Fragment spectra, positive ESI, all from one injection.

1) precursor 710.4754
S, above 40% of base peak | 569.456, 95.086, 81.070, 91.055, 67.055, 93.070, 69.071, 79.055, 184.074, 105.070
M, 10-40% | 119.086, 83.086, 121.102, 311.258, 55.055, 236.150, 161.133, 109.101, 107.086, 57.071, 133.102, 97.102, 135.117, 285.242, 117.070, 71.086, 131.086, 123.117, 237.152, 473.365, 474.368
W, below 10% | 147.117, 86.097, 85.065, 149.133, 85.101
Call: Ion formula C39H69NO8P+; adduct and structure open. Class: Glycerophospholipids. (p = 0.99). RT 634 s.
Assigned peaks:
- 55.055 = C4H7+
- 57.071 = C4H9+
- 67.055 = C5H7+
- 69.071 = C5H9+
- 71.086 = C5H11+
- 79.055 = C6H7+
- 81.070 = C6H9+
- 83.086 = C6H11+
- 85.065 = C5H9O+
- 85.101 = C6H13+
- 86.097 = C5H12N+
- 91.055 = C7H7+
- 93.070 = C7H9+
- 95.086 = C7H11+
- 97.102 = C7H13+
- 105.070 = C8H9+
- 107.086 = C8H11+
- 109.101 = C8H13+
- 117.070 = C9H9+
- 119.086 = C9H11+
- 121.102 = C9H13+
- 123.117 = C9H15+
- 131.086 = C10H11+
- 133.102 = C10H13+
- 135.117 = C10H15+
- 147.117 = C11H15+
- 149.133 = C11H17+
- 161.133 = C12H17+
- 184.074 = C5H15NO4P+
- 236.150 = C10H22NO5+
- 237.152 = C17H19N+•
- 473.365 = C30H49O4+

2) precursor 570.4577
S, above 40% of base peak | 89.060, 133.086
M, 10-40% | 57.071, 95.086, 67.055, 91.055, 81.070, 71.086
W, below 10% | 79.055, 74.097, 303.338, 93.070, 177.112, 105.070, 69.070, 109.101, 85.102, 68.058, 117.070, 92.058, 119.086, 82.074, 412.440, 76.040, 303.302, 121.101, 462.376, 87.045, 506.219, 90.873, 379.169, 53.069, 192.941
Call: Tentatively CCCCCCCCCCCCCOCCOCCOCCOCCOCCOCCOCCOCCO or a related isomer (C29H60O9, [M+NH4]+). Class: Organooxygen compounds. A better scan would help confirm this. (p = 0.52). RT 647 s.
Structure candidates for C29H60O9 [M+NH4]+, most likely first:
- CCCCCCCCCCCCCOCCOCCOCCOCCOCCOCCOCCOCCO (0.37)
- CC(C)CCCCCCCCCCOCCOCCOCCOCCOCCOCCOCCOCCO (0.09)
- not listed (0.54)
Assigned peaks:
- 57.071 = C4H9+
- 67.055 = C5H7+
- 69.070 = C5H9+
- 71.086 = C5H11+
- 79.055 = C6H7+
- 81.070 = C6H9+
- 85.102 = C6H13+
- 89.060 = C4H9O2+
- 91.055 = C7H7+
- 93.070 = C7H9+
- 95.086 = C7H11+
- 105.070 = C8H9+
- 109.101 = C8H13+
- 117.070 = C9H9+
- 119.086 = C9H11+
- 121.101 = C9H13+
- 133.086 = C6H13O3+
- 177.112 = C8H17O4+

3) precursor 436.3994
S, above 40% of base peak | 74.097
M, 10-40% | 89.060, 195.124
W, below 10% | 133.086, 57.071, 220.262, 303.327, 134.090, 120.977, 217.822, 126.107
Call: Best ion formula, uncertain: C24H54NO5+. Class: Organooxygen compounds. (p = 0.87). RT 652 s.
Assigned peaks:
- 57.071 = C4H9+
- 195.124 = C8H19O5+

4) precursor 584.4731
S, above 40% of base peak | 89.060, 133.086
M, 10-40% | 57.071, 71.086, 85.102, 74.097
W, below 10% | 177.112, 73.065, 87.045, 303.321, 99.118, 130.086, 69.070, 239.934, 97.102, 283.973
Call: Tentatively CCCCCCCCCCCCCCOCCOCCOCCOCCOCCOCCOCCOCCO or a related isomer (C30H62O9, [M+NH4]+). Class: Organooxygen compounds. (p = 0.60). RT 655 s.
Structure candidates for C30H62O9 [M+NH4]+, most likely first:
- CCCCCCCCCCCCCCOCCOCCOCCOCCOCCOCCOCCOCCO (0.60)
- not listed (0.40)
Assigned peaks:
- 57.071 = C4H9+
- 71.086 = C5H11+
- 73.065 = C4H9O+
- 85.102 = C6H13+
- 87.045 = C4H7O2+
- 89.060 = C4H9O2+
- 133.086 = C6H13O3+
- 177.112 = C8H17O4+

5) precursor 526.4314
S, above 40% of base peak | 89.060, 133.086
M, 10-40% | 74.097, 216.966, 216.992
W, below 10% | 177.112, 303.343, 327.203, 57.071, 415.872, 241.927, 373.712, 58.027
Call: Tentatively CCCCCCCCCCCCCOCCOCCOCCOCCOCCOCCOCCO or a related isomer (C27H56O8, [M+NH4]+). Class: Organooxygen compounds. (p = 0.51). RT 655 s.
Structure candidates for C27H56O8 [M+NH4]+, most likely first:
- CCCCCCCCCCCCCOCCOCCOCCOCCOCCOCCOCCO (0.20)
- CCCCCCCCCCCC(C)OCCOCCOCCOCCOCCOCCOCCO (in silico) (0.04)
- CC(C)CCCCCCCCCCOCCOCCOCCOCCOCCOCCOCCO (0.04)
- not listed (0.72)
Assigned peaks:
- 57.071 = C4H9+

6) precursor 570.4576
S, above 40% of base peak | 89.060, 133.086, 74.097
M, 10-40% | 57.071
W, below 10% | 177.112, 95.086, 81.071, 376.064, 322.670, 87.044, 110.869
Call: Best ion formula, uncertain: C29H64NO9+. Class: Organooxygen compounds. (p = 0.83). RT 655 s.
Assigned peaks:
- 57.071 = C4H9+
- 81.071 = C6H9+
- 89.060 = C4H9O2+
- 95.086 = C7H11+
- 133.086 = C6H13O3+
- 177.112 = C8H17O4+

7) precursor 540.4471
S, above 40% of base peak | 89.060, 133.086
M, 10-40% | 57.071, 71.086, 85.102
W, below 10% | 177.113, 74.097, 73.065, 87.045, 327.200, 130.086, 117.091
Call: Tentatively CCCCCCCCCCCCCCOCCOCCOCCOCCOCCOCCOCCO or a related isomer (C28H58O8, [M+NH4]+). Class: Organooxygen compounds. (p = 0.61). RT 656 s.
Structure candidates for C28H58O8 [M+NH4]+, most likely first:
- CCCCCCCCCCCCCCOCCOCCOCCOCCOCCOCCOCCO (0.61)
- not listed (0.39)
Assigned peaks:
- 57.071 = C4H9+
- 71.086 = C5H11+
- 73.065 = C4H9O+
- 85.102 = C6H13+

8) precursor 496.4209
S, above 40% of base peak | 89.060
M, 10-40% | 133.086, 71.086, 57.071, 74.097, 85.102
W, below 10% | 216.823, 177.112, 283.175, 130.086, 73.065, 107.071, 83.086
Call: Tentatively 3,6,9,12,15,18-Hexaoxadotriacontan-1-ol, CCCCCCCCCCCCCCOCCOCCOCCOCCOCCOCCO or a related isomer (C26H54O7, [M+NH4]+). Class: Organooxygen compounds. (p = 0.57). RT 656 s.
Structure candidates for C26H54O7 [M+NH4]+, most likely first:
- 3,6,9,12,15,18-Hexaoxadotriacontan-1-ol, CCCCCCCCCCCCCCOCCOCCOCCOCCOCCOCCO (0.57)
- not listed (0.43)
Assigned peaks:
- 57.071 = C4H9+
- 71.086 = C5H11+
- 85.102 = C6H13+
- 283.175 = C12H27O7+

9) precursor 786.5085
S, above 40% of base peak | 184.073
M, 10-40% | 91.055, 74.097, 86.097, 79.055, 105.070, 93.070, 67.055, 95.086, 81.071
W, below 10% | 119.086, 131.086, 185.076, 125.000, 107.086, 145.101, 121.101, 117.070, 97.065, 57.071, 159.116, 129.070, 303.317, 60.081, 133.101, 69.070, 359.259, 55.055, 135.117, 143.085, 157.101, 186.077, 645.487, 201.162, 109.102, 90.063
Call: Best ion formula, uncertain: C45H73NO8P+. Class: Glycerophospholipids. A better scan would help confirm this. (p = 0.88). RT 661 s.
Assigned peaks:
- 57.071 = C4H9+
- 60.081 = C3H10N+
- 67.055 = C5H7+
- 69.070 = C5H9+
- 74.097 = C4H12N+
- 79.055 = C6H7+
- 81.071 = C6H9+
- 86.097 = C5H12N+
- 91.055 = C7H7+
- 93.070 = C7H9+
- 95.086 = C7H11+
- 97.065 = C6H9O+
- 105.070 = C8H9+
- 107.086 = C8H11+
- 117.070 = C9H9+
- 119.086 = C9H11+
- 121.101 = C9H13+
- 125.000 = C2H6O4P+
- 129.070 = C10H9+
- 131.086 = C10H11+
- 133.101 = C10H13+
- 145.101 = C11H13+
- 159.116 = C12H15+
- 184.073 = C5H15NO4P+

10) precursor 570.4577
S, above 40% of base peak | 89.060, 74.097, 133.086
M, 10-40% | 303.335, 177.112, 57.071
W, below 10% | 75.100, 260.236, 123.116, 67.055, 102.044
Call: Best ion formula, uncertain: C29H64NO9+. Class: Organooxygen compounds. (p = 0.83). RT 662 s.
Assigned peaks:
- 57.071 = C4H9+
- 67.055 = C5H7+
- 89.060 = C4H9O2+
- 123.116 = C9H15+
- 133.086 = C6H13O3+
- 177.112 = C8H17O4+

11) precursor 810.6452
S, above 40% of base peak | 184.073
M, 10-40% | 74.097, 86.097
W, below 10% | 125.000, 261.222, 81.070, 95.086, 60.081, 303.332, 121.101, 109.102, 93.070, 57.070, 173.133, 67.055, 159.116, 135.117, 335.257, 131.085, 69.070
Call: By mass alone: 86.097 C5H12N+, 74.097 C4H12N+. No confident formula. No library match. RT 670 s.

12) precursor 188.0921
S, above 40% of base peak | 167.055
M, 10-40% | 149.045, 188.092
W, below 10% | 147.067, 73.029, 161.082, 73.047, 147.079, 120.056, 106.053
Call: Likely siloxane background ion. (p = 0.95). RT 671 s.

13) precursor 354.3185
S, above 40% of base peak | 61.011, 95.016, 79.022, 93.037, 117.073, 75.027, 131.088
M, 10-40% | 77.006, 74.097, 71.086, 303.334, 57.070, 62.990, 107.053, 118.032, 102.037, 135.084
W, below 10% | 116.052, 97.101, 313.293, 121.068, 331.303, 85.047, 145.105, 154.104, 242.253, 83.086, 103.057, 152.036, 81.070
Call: By mass alone: 97.101 C7H13+, 83.086 C6H11+, 81.070 C6H9+, 74.097 C4H12N+, 71.086 C5H11+, 57.070 C4H9+. No confident formula. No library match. RT 671 s.

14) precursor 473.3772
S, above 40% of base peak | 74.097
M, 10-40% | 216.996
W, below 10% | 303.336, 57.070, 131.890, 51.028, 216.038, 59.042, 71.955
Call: By mass alone: 74.097 C4H12N+, 57.070 C4H9+. Tentative formulas, best first: C26H53N2O3S+ (57% of fragment height). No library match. RT 672 s.

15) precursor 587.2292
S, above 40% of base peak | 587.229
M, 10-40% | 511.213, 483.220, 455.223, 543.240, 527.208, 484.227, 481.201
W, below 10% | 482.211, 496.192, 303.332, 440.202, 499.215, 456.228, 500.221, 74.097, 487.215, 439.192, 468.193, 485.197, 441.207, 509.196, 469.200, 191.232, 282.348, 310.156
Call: Ion C35H31N4O5+, likely [M+H]+ of C35H30N4O5; structure open. Class: Tetrapyrroles and derivatives. (p = 0.74). RT 676 s.
Structure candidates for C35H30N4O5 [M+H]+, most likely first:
- C=CC1=C(C)c2cc3[nH]c(c(C=CC(=O)O)c3C)c3c4nc(cc5[nH]c(cc1n2)c(C)c5C=C)C(C)=C4C(=O)C3C(=O)OC (0.30)
- not listed (0.70)
Assigned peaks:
- 74.097 = C4H12N+
- 310.156 = C18H20N3O2+
- 440.202 = C32H26NO+
- 468.193 = C28H26N3O4+
- 483.220 = C32H27N4O+
- 485.197 = C31H25N4O2+
- 496.192 = C34H26NO3+ (CH5N3O2 lost)
- 499.215 = C32H27N4O2+ (C3H4O3 lost)
- 543.240 = C34H31N4O3+ (CO2 lost)
- 587.229 = C35H31N4O5+ (precursor)

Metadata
Source given for the study: environmental samples
Mass spectrometer: Q Exactive HF
Study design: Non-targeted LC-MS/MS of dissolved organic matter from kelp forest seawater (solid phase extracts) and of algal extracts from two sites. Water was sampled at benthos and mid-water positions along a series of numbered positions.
Preparation in this study: Seawater extracted on PPL solid phase cartridges; algal tissue extracts; LC-MS/MS on Q Exactive HF.
Material: algal tissue extract
Setting: kelp forest site 2
Project: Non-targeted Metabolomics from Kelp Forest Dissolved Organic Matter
